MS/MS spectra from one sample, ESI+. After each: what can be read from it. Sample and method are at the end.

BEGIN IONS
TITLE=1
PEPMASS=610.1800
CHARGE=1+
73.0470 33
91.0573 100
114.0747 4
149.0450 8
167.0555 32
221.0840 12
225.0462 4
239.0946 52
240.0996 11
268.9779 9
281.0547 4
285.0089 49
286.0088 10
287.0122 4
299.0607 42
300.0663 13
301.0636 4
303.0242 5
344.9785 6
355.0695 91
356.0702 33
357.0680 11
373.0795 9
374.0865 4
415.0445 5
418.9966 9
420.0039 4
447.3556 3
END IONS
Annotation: Reads as siloxane background ion. tR 9 s.

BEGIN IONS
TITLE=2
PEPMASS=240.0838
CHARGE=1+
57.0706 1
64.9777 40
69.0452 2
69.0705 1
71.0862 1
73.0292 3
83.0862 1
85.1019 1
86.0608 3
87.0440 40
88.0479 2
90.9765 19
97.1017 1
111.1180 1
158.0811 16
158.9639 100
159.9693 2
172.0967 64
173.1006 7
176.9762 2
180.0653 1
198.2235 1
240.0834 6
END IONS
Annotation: Best ion formula, uncertain: C9H15NNaO5+. This ion alone may not settle the call. Much of the strong signal is not assigned to this ion. tR 10 s.

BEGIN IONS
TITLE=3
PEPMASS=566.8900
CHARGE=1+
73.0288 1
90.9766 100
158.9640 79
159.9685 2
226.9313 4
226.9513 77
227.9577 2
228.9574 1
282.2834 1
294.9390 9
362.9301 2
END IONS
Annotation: Reads as inorganic or metal-containing ion. tR 10 s.

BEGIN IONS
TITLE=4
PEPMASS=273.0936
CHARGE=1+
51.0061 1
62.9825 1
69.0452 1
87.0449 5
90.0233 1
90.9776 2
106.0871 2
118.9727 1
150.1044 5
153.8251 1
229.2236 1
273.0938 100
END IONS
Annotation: No confident match or formula. tR 10 s.

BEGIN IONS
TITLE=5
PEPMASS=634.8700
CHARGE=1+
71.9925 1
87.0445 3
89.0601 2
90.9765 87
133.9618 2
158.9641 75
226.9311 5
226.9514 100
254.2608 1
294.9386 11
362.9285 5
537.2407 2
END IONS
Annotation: Reads as inorganic or metal-containing ion. tR 11 s.

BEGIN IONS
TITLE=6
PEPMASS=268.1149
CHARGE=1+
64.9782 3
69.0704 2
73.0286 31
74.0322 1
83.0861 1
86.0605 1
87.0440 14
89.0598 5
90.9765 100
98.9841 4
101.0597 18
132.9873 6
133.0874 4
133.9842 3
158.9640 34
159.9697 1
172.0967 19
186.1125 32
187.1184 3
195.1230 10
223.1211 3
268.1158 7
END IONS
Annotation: No confident match or formula. tR 11 s.

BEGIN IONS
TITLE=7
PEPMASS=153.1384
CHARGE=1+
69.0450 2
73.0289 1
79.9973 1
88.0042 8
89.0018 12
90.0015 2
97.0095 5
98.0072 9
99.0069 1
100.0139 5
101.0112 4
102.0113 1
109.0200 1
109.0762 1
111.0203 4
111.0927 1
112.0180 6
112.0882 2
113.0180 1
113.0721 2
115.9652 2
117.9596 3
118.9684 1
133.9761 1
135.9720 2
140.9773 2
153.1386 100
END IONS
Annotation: Best ion formula, uncertain: C9H17N2+. This ion alone may not settle the call. tR 12 s.

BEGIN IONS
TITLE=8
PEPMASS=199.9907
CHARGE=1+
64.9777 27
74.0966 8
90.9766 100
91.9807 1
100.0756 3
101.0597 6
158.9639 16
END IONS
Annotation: Reads as inorganic or metal-containing ion. tR 12 s.

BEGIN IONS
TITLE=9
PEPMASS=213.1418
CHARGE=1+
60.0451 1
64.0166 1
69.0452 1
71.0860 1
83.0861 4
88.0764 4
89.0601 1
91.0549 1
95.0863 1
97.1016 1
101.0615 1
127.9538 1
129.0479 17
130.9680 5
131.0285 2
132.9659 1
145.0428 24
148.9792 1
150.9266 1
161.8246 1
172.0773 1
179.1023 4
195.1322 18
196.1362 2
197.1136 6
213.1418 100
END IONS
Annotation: Neutral losses: H2O to 195.1322. tR 13 s.

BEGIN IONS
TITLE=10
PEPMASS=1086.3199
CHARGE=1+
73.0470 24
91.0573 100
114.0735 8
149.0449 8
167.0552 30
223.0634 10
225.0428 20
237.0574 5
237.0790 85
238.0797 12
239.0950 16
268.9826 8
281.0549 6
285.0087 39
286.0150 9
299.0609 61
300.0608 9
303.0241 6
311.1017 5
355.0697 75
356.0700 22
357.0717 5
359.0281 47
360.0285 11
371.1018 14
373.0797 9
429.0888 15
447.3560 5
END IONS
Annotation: Reads as siloxane background ion. tR 13 s.

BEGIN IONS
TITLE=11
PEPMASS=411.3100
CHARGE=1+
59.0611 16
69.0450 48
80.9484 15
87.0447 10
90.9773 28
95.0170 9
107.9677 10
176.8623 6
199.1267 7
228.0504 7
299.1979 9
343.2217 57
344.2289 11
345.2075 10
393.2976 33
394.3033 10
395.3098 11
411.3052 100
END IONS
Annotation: Neutral losses: H2O to 393.2976. tR 14 s.

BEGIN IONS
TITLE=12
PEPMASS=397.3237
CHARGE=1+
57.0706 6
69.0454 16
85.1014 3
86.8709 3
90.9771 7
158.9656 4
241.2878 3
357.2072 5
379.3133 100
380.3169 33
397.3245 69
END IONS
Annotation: Neutral losses: H2O to 379.3133. Formula candidates: C26H41N2O+, score 0.66. Top candidate: [M+H]+ of C26H40N2O. tR 14 s.

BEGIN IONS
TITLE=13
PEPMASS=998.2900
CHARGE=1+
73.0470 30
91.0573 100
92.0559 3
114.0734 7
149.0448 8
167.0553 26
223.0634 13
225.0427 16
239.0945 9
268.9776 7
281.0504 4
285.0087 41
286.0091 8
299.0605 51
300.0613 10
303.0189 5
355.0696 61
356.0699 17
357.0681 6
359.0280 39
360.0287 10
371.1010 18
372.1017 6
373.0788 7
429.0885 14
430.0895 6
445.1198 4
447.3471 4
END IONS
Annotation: Reads as siloxane background ion. tR 15 s.

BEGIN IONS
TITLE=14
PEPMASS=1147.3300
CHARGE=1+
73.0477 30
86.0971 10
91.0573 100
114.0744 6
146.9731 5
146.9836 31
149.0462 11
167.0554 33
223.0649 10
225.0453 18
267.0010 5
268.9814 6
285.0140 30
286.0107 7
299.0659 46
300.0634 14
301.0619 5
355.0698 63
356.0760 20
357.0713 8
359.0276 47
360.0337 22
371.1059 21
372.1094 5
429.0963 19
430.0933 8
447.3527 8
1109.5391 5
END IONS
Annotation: Reads as siloxane background ion. tR 16 s.

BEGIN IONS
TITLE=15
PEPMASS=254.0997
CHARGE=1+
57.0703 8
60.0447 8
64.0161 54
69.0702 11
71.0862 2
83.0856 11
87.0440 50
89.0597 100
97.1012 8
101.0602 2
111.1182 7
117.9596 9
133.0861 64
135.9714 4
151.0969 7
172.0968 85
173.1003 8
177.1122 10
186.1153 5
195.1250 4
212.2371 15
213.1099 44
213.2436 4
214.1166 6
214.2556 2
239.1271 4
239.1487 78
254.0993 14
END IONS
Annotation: [M+Na]+ of C10H17NO5; best candidate, uncertain: 2-[acetyl(2-acetyloxyethyl)amino]ethyl acetate, CC(=O)OCCN(CCOC(C)=O)C(C)=O. This scan alone may not settle the call. tR 19 s.
Chance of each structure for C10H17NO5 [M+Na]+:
0.59 2-[acetyl(2-acetyloxyethyl)amino]ethyl acetate, CC(=O)OCCN(CCOC(C)=O)C(C)=O
0.41 none of these

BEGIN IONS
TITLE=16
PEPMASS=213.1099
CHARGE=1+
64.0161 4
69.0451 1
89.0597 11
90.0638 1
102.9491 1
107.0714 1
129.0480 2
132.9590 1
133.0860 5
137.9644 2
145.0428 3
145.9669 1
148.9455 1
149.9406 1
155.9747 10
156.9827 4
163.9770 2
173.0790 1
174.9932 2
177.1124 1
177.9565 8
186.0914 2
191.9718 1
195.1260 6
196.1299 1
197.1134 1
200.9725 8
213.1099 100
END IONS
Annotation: Unassigned. tR 19 s.

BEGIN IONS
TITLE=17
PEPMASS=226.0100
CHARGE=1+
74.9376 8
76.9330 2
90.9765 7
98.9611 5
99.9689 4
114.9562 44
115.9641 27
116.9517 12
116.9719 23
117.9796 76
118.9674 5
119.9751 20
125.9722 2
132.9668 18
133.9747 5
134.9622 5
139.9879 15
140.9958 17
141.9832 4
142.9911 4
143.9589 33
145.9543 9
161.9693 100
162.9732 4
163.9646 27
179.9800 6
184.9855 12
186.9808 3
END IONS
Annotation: Reads as inorganic or metal-containing ion. tR 20 s.

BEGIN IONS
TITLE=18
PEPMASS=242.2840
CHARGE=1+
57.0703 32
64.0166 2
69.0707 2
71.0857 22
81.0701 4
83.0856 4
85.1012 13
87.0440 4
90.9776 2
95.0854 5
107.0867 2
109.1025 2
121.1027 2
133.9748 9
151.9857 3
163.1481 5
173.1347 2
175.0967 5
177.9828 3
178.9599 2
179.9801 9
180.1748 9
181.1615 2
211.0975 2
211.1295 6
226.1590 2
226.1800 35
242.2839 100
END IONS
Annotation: Composition C16H36N+; not identified further. This scan alone may not settle the call. tR 20 s.

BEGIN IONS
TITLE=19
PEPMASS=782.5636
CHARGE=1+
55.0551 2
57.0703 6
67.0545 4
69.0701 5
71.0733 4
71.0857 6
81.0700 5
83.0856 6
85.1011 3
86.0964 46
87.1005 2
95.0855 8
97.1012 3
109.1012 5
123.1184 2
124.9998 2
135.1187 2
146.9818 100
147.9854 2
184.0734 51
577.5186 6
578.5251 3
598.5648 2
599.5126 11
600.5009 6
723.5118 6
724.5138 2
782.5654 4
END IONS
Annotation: Fragment formulas: 146.9818 C2H5NaO4P+, 95.0855 C7H11+, 86.0964 C5H12N+, 83.0856 C6H11+, 71.0857 C5H11+, 57.0703 C4H9+. C42H82NNaO8P+; most likely C42H82NO8P as [M+Na]+. No structure assigned. tR 21 s.

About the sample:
Acquired on: Q Exactive
Preparation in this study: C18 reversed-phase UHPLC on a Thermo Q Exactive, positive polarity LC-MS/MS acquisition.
Run type: pooled QC
Method: C18 RP-UHPLC, positive mode, Q Exactive
Dataset: ONR HumanStudy
Accession: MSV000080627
